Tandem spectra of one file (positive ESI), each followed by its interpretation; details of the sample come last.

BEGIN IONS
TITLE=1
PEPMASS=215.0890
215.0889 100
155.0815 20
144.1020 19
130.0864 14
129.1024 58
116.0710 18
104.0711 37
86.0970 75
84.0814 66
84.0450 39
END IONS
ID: By mass alone: 155.0815 C7H11N2O2+. No confident formula. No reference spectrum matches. tR 1.3 min.

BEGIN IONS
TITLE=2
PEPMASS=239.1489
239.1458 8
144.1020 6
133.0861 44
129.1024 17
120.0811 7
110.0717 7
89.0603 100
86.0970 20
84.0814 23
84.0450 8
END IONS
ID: By mass alone: 144.1020 C7H14NO2+, 133.0861 C6H13O3+, 110.0717 C5H8N3+. Often a marker: 133.0861 (polyethylene glycol unit); isomers are possible. No confident formula. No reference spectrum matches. tR 1.2 min.

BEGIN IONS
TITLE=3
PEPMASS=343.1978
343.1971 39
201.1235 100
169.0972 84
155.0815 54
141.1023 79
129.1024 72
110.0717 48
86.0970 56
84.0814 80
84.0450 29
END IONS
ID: Best ion formula, uncertain: C15H27N4O5+. tR 1.2 min.
Peaks:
84.0450: C4H6NO+
84.0814: C5H10N+
86.0970: C5H12N+
110.0717: C5H8N3+
141.1023: C7H13N2O+
155.0815: C7H11N2O2+
169.0972: C8H13N2O2+
201.1235: C9H17N2O3+
343.1971: C15H27N4O5+ precursor

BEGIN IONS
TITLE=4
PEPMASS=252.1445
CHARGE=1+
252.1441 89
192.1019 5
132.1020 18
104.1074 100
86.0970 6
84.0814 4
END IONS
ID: Likely formula C10H22NO6 ([M]+, ion C10H22NO6+). tR 0.8 min.
Peaks:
84.0814: C5H10N+
86.0970: C5H12N+
104.1074: C5H14NO+
132.1020: C6H14NO2+
252.1441: C10H22NO6+ precursor
Candidates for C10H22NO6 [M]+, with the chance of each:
C[N+](C)(C)CCOC(=O)C(O)C(O)C(O)CO (in silico), p=0.20
something else, p=0.80

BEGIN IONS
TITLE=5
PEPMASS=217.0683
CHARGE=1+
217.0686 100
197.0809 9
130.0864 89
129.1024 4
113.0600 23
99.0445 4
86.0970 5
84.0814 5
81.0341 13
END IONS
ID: Best ion formula, uncertain: C7H14NaO6+. A better scan would help confirm this. tR 0.9 min.

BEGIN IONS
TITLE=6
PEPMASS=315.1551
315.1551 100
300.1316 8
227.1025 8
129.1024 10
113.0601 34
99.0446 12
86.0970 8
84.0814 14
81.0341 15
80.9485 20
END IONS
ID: By mass alone: 113.0601 C6H9O2+, 99.0446 C5H7O2+. No confident formula. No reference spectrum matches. tR 0.8 min.

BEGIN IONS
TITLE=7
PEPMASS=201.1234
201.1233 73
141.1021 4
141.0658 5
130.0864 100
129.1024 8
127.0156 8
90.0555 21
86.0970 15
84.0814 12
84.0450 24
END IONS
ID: Likely formula C9H16N2O3 ([M+H]+, ion C9H17N2O3+). tR 0.9 min.
Peaks:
84.0450: C4H6NO+
84.0814: C5H10N+
86.0970: C5H12N+
90.0555: C3H8NO2+
130.0864: C6H12NO2+ (C3H5NO lost)
141.0658: C6H9N2O2+ (C3H8O lost)
141.1021: C7H13N2O+ (C2H4O2 lost)
201.1233: C9H17N2O3+ precursor

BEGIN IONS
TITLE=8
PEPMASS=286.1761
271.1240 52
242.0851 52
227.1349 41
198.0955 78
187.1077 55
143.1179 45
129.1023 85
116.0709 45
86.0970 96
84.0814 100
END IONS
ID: Likely formula C13H23N3O4 ([M+H]+, ion C13H24N3O4+). A better scan would help confirm this. tR 1.0 min.
Peaks:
84.0814: C5H10N+
86.0970: C5H12N+
116.0709: C5H10NO2+
143.1179: C7H15N2O+
187.1077: C8H15N2O3+ (C5H9NO lost)

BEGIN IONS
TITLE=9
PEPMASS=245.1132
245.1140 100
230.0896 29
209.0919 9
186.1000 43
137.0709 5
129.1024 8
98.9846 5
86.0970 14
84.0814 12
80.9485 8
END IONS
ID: Likely palythine, COC1C(=N)CC(O)(CO)CC1=NCC(=O)O (C10H16N2O5, [M+H]+). tR 0.9 min.
Peaks:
84.0814: C5H10N+
86.0970: C5H12N+
137.0709: C7H9N2O+
209.0919: C10H13N2O3+ (2 H2O lost)
230.0896: C9H14N2O5+•
245.1140: C10H17N2O5+ precursor
Candidates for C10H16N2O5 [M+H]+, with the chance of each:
palythine, COC1C(=N)CC(O)(CO)CC1=NCC(=O)O, p=0.81
something else, p=0.19

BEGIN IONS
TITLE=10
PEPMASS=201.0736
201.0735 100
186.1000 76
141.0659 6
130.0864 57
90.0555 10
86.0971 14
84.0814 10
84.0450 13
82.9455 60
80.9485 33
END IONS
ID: By mass alone: 141.0659 C6H9N2O2+. No confident formula. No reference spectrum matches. tR 0.7 min.

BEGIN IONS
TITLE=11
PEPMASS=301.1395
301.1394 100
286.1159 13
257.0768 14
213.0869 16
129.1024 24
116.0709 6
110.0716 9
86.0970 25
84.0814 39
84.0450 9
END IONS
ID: Likely formula C13H20N2O6 ([M+H]+, ion C13H21N2O6+). tR 1.0 min.
Peaks:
84.0450: C4H6NO+
84.0814: C5H10N+
86.0970: C5H12N+
116.0709: C5H10NO2+
213.0869: C9H13N2O4+ (C4H8O2 lost)
257.0768: C10H13N2O6+ (C3H8 lost)
286.1159: C12H18N2O6+•
301.1394: C13H21N2O6+ precursor

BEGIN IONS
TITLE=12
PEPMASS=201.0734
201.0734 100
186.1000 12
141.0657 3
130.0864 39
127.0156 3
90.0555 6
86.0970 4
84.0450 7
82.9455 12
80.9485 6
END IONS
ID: Best ion formula, uncertain: C7H14NaO5+. The call may need more than this one scan. tR 0.9 min.

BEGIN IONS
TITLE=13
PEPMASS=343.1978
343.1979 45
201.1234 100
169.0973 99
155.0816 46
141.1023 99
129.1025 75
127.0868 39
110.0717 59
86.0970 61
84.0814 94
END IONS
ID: Best ion formula, uncertain: C15H27N4O5+. tR 1.4 min.
Peaks:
84.0814: C5H10N+
86.0970: C5H12N+
110.0717: C5H8N3+
127.0868: C6H11N2O+
141.1023: C7H13N2O+
155.0816: C7H11N2O2+
169.0973: C8H13N2O2+
201.1234: C9H17N2O3+
343.1979: C15H27N4O5+ precursor

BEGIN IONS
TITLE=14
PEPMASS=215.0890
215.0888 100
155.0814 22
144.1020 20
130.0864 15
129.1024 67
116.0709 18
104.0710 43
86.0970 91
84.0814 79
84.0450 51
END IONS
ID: By mass alone: 155.0814 C7H11N2O2+, 104.0710 C4H10NO2+. No confident formula. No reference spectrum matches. tR 1.4 min.

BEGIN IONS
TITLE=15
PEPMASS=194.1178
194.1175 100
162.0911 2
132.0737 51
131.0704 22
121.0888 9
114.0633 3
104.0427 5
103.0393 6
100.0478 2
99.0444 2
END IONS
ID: Best ion formula, uncertain: C11H16NO2+. tR 0.8 min.

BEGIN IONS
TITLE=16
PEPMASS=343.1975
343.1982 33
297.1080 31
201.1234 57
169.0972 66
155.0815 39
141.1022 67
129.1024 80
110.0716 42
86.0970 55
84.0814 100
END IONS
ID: Best ion formula, uncertain: C15H27N4O5+. tR 1.0 min.
Peaks:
84.0814: C5H10N+
86.0970: C5H12N+
110.0716: C5H8N3+
141.1022: C7H13N2O+
155.0815: C7H11N2O2+
169.0972: C8H13N2O2+
201.1234: C9H17N2O3+
343.1982: C15H27N4O5+ precursor

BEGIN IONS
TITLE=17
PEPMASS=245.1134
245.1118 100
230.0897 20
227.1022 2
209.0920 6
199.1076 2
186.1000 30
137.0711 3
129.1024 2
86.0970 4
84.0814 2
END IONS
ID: Mass differences fit 2 H2O to 209.0920. By mass alone: 137.0711 C7H9N2O+. No confident formula. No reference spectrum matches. tR 0.8 min.

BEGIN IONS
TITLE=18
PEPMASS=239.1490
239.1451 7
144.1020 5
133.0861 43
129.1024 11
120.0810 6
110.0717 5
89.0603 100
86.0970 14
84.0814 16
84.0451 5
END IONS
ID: By mass alone: 133.0861 C6H13O3+. Often a marker: 133.0861 (polyethylene glycol unit); isomers are possible. No confident formula. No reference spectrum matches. tR 1.4 min.

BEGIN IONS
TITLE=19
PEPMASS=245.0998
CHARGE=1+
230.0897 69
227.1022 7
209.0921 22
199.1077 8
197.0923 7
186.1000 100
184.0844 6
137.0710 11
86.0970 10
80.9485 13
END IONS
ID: By mass alone: 137.0710 C7H9N2O+. No confident formula. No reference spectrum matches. tR 0.8 min.

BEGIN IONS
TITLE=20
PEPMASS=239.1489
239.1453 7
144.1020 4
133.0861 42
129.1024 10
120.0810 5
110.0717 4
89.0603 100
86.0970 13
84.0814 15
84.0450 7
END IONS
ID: By mass alone: 133.0861 C6H13O3+. Often a marker: 133.0861 (polyethylene glycol unit); isomers are possible. No confident formula. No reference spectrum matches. tR 1.3 min.

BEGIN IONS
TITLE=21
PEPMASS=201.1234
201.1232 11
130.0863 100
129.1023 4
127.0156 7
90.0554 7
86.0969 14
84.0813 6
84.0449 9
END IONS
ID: Likely formula C9H16N2O3 ([M+H]+, ion C9H17N2O3+). Likely class: Carboxylic acids and derivatives. tR 1.0 min.
Peaks:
84.0449: C4H6NO+
84.0813: C5H10N+
86.0969: C5H12N+
90.0554: C3H8NO2+
130.0863: C6H12NO2+ (C3H5NO lost)
201.1232: C9H17N2O3+ precursor

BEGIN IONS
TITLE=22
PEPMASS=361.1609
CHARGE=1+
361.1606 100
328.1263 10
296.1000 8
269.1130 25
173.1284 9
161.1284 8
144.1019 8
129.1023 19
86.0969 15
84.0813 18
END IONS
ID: Likely formula C15H24N2O8 ([M+H]+, ion C15H25N2O8+). tR 1.0 min.
Peaks:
84.0813: C5H10N+
86.0969: C5H12N+
144.1019: C7H14NO2+
161.1284: C7H17N2O2+
173.1284: C8H17N2O2+
269.1130: C12H17N2O5+ (C3H8O3 lost)
296.1000: C13H16N2O6+•
328.1263: C14H20N2O7+•
361.1606: C15H25N2O8+ precursor

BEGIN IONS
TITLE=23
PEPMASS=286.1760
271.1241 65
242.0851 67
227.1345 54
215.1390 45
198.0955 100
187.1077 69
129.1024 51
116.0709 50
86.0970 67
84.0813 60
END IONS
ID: Likely formula C13H23N3O4 ([M+H]+, ion C13H24N3O4+). tR 1.2 min.
Peaks:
84.0813: C5H10N+
86.0970: C5H12N+
116.0709: C5H10NO2+
187.1077: C8H15N2O3+ (C5H9NO lost)
215.1390: C10H19N2O3+ (C3H5NO lost)

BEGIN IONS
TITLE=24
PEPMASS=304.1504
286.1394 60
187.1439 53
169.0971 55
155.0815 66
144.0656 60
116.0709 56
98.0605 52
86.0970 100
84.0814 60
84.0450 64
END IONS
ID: Best ion formula, uncertain: C12H22N3O6+. tR 1.1 min.
Peaks:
84.0450: C4H6NO+
84.0814: C5H10N+
86.0970: C5H12N+
98.0605: C5H8NO+
116.0709: C5H10NO2+
144.0656: C6H10NO3+
155.0815: C7H11N2O2+
169.0971: C8H13N2O2+
187.1439: C9H19N2O2+
286.1394: C12H20N3O5+ (H2O lost)

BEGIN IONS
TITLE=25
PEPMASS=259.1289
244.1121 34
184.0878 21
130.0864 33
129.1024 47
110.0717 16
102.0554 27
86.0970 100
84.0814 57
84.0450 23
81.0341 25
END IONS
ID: Mass differences fit C5H7NO3 to 130.0864. By mass alone: 130.0864 C6H12NO2+, 110.0717 C5H8N3+, 102.0554 C4H8NO2+. Often a marker: 110.0717 (histidine immonium); isomers are possible. No confident formula. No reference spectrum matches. tR 1.4 min.

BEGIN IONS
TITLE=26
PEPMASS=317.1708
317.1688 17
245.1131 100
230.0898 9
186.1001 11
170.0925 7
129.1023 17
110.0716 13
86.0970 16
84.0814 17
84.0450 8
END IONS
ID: Best ion formula, uncertain: C14H25N2O6+. A better scan would help confirm this. tR 1.1 min.
Peaks:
84.0450: C4H6NO+
84.0814: C5H10N+
86.0970: C5H12N+
245.1131: C10H17N2O5+ (C4H8O lost)
317.1688: C14H25N2O6+ precursor

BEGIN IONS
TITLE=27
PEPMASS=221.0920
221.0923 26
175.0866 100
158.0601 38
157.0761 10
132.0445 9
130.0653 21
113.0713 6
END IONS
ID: Tentatively Oxindolylalanine, NC(CC1C(=O)Nc2ccccc21)C(=O)O (C11H12N2O3, [M+H]+). Likely class: Indoles and derivatives. tR 1.4 min.
Peaks:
113.0713: C5H9N2O+
130.0653: C9H8N+ (C2H5NO3 lost)
132.0445: C8H6NO+ (C3H7NO2 lost)
157.0761: C10H9N2+ (CH2O2 + H2O lost)
158.0601: C10H8NO+ (CH5NO2 lost)
175.0866: C10H11N2O+ (CH2O2 lost)
221.0923: C11H13N2O3+ precursor
Candidates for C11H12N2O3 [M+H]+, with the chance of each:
Oxindolylalanine, NC(CC1C(=O)Nc2ccccc21)C(=O)O, p=0.64
O=C(O)C1CC2c3ccccc3NOC2N1, p=0.04
2-(3-amino-2-oxo-3,4-dihydro-1H-quinolin-4-yl)acetic acid, NC1C(=O)Nc2ccccc2C1CC(=O)O, p=0.04
O=C(O)C1CC2(O)c3ccccc3NC2N1, p=0.03
something else, p=0.25

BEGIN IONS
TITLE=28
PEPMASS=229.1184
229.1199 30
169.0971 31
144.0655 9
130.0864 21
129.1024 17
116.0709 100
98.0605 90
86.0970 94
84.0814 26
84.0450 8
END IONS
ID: Likely formula C10H16N2O4 ([M+H]+, ion C10H17N2O4+). tR 1.4 min.
Peaks:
84.0450: C4H6NO+
84.0814: C5H10N+
86.0970: C5H12N+
98.0605: C5H8NO+
116.0709: C5H10NO2+
130.0864: C6H12NO2+ (C4H5NO2 lost)
144.0655: C6H10NO3+ (C4H7NO lost)
169.0971: C8H13N2O2+ (C2H4O2 lost)
229.1199: C10H17N2O4+ precursor

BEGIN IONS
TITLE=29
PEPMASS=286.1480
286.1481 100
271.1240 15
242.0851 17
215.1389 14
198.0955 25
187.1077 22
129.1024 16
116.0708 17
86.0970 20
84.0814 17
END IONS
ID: Best ion formula, uncertain: C13H21N2O5+. Likely class: Carboxylic acids and derivatives. What was isolated is the M+1 isotope of that ion. tR 1.2 min.

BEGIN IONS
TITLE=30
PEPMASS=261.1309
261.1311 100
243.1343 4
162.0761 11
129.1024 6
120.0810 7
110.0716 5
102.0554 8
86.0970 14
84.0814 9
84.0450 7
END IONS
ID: By mass alone: 110.0716 C5H8N3+, 102.0554 C4H8NO2+. Often a marker: 110.0716 (histidine immonium); isomers are possible. No confident formula. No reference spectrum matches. tR 1.3 min.

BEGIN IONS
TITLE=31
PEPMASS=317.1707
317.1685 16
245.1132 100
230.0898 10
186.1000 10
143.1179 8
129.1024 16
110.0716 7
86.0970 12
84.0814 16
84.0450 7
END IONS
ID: Best ion formula, uncertain: C14H25N2O6+. Likely class: Carboxylic acids and derivatives. A better scan would help confirm this. tR 1.0 min.
Peaks:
84.0450: C4H6NO+
84.0814: C5H10N+
86.0970: C5H12N+
143.1179: C7H15N2O+
245.1132: C10H17N2O5+ (C4H8O lost)
317.1685: C14H25N2O6+ precursor

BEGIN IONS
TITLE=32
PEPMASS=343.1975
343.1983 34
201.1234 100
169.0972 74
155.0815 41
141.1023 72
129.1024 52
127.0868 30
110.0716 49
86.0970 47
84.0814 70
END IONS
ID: Best ion formula, uncertain: C15H27N4O5+. tR 1.3 min.
Peaks:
84.0814: C5H10N+
86.0970: C5H12N+
110.0716: C5H8N3+
127.0868: C6H11N2O+
141.1023: C7H13N2O+
155.0815: C7H11N2O2+
169.0972: C8H13N2O2+
201.1234: C9H17N2O3+
343.1983: C15H27N4O5+ precursor

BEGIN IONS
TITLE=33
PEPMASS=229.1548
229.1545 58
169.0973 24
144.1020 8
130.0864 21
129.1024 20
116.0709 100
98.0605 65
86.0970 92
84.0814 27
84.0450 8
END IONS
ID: Likely formula C11H20N2O3 ([M+H]+, ion C11H21N2O3+). A better scan would help confirm this. tR 1.5 min.
Peaks:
84.0450: C4H6NO+
84.0814: C5H10N+
86.0970: C5H12N+
98.0605: C5H8NO+
116.0709: C5H10NO2+
130.0864: C6H12NO2+ (C5H9NO lost)
144.1020: C7H14NO2+ (C4H7NO lost)
169.0973: C8H13N2O2+ (C3H8O lost)
229.1545: C11H21N2O3+ precursor

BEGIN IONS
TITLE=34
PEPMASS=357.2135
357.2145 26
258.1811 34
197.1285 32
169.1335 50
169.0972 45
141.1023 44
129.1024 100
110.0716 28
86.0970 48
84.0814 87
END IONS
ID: Likely formula C16H28N4O5 ([M+H]+, ion C16H29N4O5+). tR 1.1 min.
Peaks:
84.0814: C5H10N+
86.0970: C5H12N+
110.0716: C5H8N3+
141.1023: C7H13N2O+
169.0972: C8H13N2O2+
169.1335: C9H17N2O+
197.1285: C10H17N2O2+
258.1811: C12H24N3O3+ (C4H5NO2 lost)
357.2145: C16H29N4O5+ precursor

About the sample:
Organism listed for the study: Lingulodinium
Acquired on: Q Exactive
Study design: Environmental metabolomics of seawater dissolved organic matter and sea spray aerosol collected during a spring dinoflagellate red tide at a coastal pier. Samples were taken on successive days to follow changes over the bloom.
Preparation in this study: PPL solid-phase extraction of seawater DOM and sea spray aerosol samples; untargeted LC-MS/MS on a Q Exactive in positive mode.
Sample: setting: coastal pier, red tide bloom; material: seawater dissolved organic matter (PPL extracted); method: positive mode
Dataset: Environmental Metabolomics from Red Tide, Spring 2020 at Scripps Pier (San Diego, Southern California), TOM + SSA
